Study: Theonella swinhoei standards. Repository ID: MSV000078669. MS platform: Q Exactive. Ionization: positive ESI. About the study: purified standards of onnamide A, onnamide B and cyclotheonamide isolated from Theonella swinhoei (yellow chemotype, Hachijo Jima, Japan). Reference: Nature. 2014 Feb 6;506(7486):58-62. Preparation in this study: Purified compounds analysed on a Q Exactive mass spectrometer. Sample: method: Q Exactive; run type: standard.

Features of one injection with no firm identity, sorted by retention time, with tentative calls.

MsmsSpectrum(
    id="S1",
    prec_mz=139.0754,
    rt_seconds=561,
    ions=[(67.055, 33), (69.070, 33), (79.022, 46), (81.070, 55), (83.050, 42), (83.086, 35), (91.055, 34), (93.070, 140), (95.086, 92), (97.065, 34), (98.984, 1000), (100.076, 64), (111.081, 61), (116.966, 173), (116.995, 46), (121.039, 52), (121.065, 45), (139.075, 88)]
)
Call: Likely formula C8H10O2 ([M+H]+, ion C8H11O2+). Much of the strong signal is not assigned to this ion.

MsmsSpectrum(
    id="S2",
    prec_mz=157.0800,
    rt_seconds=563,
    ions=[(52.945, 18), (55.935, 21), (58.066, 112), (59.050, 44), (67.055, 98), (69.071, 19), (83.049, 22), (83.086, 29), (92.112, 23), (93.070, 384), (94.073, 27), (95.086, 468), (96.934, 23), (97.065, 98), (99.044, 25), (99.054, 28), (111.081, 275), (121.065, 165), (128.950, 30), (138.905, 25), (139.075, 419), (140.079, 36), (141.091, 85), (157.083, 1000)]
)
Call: Small ions: 95.086 C7H11+, 93.070 C7H9+, 83.086 C6H11+, 67.055 C5H7+, 58.066 C3H8N+.

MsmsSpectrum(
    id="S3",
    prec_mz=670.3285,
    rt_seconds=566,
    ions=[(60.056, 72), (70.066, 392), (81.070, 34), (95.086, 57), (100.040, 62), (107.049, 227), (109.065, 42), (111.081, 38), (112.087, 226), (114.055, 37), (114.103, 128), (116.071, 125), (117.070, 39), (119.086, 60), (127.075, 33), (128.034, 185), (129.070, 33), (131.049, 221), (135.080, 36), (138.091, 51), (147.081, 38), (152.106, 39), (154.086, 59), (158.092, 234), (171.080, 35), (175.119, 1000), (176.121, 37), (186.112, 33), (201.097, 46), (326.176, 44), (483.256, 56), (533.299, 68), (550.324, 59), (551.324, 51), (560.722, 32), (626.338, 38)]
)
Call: Small ions: 158.092 C6H12N3O2+, 128.034 C5H6NO3+, 119.086 C9H11+, 116.071 C5H10NO2+, 114.103 C5H12N3+, 112.087 C5H10N3+, 107.049 C7H7O+, 100.040 C4H6NO2+, 95.086 C7H11+, 70.066 C4H8N+. Possible markers: 70.066 (proline immonium).

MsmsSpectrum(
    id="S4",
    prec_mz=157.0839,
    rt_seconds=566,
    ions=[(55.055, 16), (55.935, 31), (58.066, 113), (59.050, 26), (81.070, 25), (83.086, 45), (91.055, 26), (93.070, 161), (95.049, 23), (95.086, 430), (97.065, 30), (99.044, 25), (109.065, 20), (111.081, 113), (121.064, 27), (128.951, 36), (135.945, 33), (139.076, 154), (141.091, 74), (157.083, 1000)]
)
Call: Small ions: 99.044 C5H7O2+, 59.050 C3H7O+.

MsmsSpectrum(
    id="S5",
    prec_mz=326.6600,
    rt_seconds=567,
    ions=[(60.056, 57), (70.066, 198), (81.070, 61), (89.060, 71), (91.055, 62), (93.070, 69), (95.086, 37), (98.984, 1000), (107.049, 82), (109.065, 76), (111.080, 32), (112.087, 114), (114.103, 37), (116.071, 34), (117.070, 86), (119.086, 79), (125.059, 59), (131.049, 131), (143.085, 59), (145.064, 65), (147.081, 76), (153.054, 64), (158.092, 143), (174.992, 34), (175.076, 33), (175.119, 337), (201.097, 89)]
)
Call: Small ions: 119.086 C9H11+, 117.070 C9H9+, 112.087 C5H10N3+, 93.070 C7H9+, 91.055 C7H7+, 89.060 C4H9O2+, 81.070 C6H9+, 70.066 C4H8N+. Possible markers: 70.066 (proline immonium).

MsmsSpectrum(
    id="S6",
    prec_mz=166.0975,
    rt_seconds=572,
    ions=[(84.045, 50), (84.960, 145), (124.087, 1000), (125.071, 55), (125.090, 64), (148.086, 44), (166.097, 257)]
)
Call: Likely formula C8H11N3O ([M+H]+, ion C8H12N3O+). Confidence 0.85.
Possible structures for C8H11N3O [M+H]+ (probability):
  N-(2,4-diaminophenyl)acetamide, CC(=O)Nc1ccc(N)cc1N (8%)
  CC(=O)Nc1cnc(C)nc1C (in silico) (5%)
  N-(2,5-dimethylpyrimidin-4-yl)acetamide, CC(=O)Nc1nc(C)ncc1C (in silico) (3%)
  something else (84%)
Peak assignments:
  84.045 = C4H6NO+ (C4H6N2 lost)
  124.087 = C6H10N3+ (C2H2O lost)
  125.071 = C6H9N2O+ (C2H3N lost)
  148.086 = C8H10N3+ (H2O lost)
  166.097 = C8H12N3O+ precursor

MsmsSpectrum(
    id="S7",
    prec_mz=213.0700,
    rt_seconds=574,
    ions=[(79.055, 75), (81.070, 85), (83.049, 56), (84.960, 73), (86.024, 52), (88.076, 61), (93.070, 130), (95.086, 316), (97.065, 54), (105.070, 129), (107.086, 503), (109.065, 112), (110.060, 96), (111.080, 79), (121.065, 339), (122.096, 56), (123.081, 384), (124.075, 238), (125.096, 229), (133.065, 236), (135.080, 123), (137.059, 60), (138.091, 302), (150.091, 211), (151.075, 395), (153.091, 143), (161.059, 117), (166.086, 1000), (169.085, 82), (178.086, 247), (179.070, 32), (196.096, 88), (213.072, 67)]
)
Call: Small ions: 122.096 C8H12N+, 107.086 C8H11+, 105.070 C8H9+, 97.065 C6H9O+, 95.086 C7H11+, 93.070 C7H9+, 88.076 C4H10NO+, 86.024 C3H4NO2+, 83.049 C5H7O+, 81.070 C6H9+, 79.055 C6H7+.

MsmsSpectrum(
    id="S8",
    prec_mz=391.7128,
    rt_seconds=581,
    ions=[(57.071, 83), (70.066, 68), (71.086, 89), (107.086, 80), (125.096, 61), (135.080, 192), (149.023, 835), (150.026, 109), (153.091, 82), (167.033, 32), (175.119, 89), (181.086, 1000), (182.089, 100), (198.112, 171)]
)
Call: Small ions: 107.086 C8H11+, 71.086 C5H11+, 70.066 C4H8N+, 57.071 C4H9+.

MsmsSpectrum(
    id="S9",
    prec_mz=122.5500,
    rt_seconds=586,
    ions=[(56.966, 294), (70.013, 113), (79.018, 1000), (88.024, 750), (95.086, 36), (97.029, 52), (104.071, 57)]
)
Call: No confident match or formula.

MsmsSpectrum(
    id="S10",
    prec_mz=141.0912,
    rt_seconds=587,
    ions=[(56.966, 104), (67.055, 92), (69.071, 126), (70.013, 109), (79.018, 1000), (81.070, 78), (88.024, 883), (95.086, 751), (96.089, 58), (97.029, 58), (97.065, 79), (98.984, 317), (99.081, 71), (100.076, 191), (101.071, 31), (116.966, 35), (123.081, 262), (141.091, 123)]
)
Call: Neutral losses: H2O to 123.081, CH2O2 to 95.086. Small ions: 100.076 C5H10NO+, 99.081 C6H11O+, 97.065 C6H9O+, 97.029 C5H5O2+, 95.086 C7H11+, 81.070 C6H9+, 69.071 C5H9+, 67.055 C5H7+.

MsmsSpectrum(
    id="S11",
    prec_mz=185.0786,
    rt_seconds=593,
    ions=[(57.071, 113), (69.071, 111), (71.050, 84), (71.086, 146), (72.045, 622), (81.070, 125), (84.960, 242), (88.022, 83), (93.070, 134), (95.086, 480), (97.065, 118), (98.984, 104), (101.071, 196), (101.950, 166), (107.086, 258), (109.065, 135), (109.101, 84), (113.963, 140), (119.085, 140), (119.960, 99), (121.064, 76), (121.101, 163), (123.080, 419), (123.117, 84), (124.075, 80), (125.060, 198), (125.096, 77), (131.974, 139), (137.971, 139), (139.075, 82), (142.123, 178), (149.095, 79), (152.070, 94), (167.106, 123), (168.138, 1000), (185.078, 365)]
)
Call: Small ions: 71.086 C5H11+, 71.050 C4H7O+, 69.071 C5H9+, 57.071 C4H9+.

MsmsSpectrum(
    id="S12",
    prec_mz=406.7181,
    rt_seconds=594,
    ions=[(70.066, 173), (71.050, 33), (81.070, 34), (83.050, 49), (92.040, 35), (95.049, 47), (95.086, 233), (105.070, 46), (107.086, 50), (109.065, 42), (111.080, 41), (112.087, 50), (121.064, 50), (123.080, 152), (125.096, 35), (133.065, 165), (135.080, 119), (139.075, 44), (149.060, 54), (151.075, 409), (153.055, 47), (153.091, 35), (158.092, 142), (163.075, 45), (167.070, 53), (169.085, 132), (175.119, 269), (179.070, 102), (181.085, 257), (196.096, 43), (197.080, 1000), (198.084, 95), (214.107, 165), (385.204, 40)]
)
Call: Small ions: 95.086 C7H11+, 70.066 C4H8N+. Possible markers: 70.066 (proline immonium).

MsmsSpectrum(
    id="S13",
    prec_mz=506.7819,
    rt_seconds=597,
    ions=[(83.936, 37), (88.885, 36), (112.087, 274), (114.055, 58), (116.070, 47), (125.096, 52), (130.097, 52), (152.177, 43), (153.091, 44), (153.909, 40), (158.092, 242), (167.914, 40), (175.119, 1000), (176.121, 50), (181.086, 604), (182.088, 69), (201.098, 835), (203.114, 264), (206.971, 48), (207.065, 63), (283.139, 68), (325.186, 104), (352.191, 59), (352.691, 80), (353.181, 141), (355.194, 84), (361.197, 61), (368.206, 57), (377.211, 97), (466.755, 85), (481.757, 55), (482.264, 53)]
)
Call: Small ions: 158.092 C6H12N3O2+, 130.097 C5H12N3O+, 114.055 C5H8NO2+, 112.087 C5H10N3+.

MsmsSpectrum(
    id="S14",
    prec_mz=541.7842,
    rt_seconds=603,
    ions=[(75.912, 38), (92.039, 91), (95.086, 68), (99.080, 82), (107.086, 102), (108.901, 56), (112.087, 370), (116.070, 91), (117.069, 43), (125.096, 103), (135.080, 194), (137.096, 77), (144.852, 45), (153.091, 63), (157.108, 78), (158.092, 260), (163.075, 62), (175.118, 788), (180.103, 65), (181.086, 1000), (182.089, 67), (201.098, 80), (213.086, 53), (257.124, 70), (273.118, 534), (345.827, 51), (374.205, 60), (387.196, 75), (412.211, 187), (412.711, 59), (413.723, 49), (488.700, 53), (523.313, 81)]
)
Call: Small ions: 158.092 C6H12N3O2+, 157.108 C6H13N4O+, 116.070 C5H10NO2+, 112.087 C5H10N3+, 107.086 C8H11+, 95.086 C7H11+.

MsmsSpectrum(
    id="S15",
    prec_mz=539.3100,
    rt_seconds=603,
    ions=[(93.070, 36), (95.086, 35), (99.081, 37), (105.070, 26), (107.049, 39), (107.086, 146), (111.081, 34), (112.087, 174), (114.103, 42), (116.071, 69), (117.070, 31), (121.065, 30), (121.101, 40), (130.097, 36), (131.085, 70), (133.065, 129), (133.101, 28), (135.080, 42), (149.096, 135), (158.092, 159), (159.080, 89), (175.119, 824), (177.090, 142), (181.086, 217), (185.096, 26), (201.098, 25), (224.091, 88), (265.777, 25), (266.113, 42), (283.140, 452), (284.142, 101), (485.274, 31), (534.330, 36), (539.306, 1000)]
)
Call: Small ions: 131.085 C10H11+, 116.071 C5H10NO2+, 114.103 C5H12N3+, 112.087 C5H10N3+, 107.086 C8H11+.

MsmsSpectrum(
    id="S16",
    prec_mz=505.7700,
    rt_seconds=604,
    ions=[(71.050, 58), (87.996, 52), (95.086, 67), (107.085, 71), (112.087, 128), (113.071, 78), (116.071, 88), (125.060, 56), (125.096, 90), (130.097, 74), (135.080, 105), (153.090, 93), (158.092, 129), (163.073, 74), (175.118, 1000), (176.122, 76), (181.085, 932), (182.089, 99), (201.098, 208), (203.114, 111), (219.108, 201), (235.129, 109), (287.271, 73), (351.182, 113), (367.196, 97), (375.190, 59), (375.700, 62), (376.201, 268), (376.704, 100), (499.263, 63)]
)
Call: Small ions: 130.097 C5H12N3O+, 125.060 C7H9O2+, 116.071 C5H10NO2+, 113.071 C5H9N2O+, 112.087 C5H10N3+, 107.085 C8H11+, 95.086 C7H11+, 71.050 C4H7O+.
